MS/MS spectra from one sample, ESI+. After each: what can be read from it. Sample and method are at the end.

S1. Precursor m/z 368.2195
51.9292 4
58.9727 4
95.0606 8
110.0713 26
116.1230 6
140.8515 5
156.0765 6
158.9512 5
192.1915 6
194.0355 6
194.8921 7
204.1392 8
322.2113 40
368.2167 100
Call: Best ion formula, uncertain: C18H30N3O5+. This scan alone may not settle the call. Estimated probability 0.79. Observed at 142 s.
Annotated peaks: 95.0606 C5H7N2+; 110.0713 C5H8N3+; 156.0765 C6H10N3O2+; 322.2113 C17H28N3O3+ (loss of CH2O2); 368.2167 C18H30N3O5+ precursor

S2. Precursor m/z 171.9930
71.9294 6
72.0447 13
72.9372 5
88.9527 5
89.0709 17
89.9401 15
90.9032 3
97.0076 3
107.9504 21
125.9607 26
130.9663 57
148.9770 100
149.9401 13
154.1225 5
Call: Likely inorganic or metal-containing ion. Estimated probability 0.80. Observed at 148 s.

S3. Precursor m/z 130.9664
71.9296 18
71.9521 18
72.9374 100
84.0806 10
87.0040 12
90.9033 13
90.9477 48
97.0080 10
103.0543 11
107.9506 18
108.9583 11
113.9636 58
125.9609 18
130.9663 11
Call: Likely inorganic or metal-containing ion. Estimated probability 0.80. Observed at 142 s.

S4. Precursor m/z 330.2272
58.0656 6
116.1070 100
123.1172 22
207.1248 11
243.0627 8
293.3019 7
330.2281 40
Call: Best ion formula, uncertain: C17H32NO5+. This scan alone may not settle the call. Estimated probability 0.88. Observed at 154 s.
Structure candidates for C17H31NO5 [M+H]+, most likely first: CCOCCCN(CC(C)C(=O)OC)C(=O)C(C)OCC1CC1 (0.09); CCOCCCN(CC(C)C(=O)O)C(=O)C(C)C1CCOCC1 (0.03); not listed (0.88)
Annotated peaks: 58.0656 C3H8N+; 116.1070 C6H14NO+; 123.1172 C9H15+; 330.2281 C17H32NO5+ precursor

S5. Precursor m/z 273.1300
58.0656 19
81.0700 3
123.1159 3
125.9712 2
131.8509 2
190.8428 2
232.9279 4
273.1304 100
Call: Likely inorganic or metal-containing ion. This scan alone may not settle the call. Estimated probability 0.76. Observed at 136 s.

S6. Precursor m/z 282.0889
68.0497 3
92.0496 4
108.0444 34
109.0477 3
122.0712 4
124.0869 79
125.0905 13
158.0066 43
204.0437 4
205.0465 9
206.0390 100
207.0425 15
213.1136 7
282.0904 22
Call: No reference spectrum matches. No confident formula. Small ions: 124.0869 C6H10N3+, 108.0444 C6H6NO+. Observed at 143 s.

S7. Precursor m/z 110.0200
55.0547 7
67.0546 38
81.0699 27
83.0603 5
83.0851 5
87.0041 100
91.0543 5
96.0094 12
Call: Likely magnesium adduct ion: MgC2H4N3O+. This scan alone may not settle the call. Estimated probability 0.90. Observed at 143 s.

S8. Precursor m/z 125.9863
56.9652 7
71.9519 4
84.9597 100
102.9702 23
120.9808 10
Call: Likely calcium adduct ion: CaC3H4NO2+. Estimated probability 0.65. Observed at 139 s.

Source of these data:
Organism or sample type: Homo sapiens
Mass spectrometer: Q Exactive
Time: Visit2
Material: blood plasma
Sampling clock time: 17:20
Clinical group: sleep deprivation
Method: C18 positive mode Q Exactive
Extract: methanol-water (4:1)
Project: ONR Primary - Human-Plasma
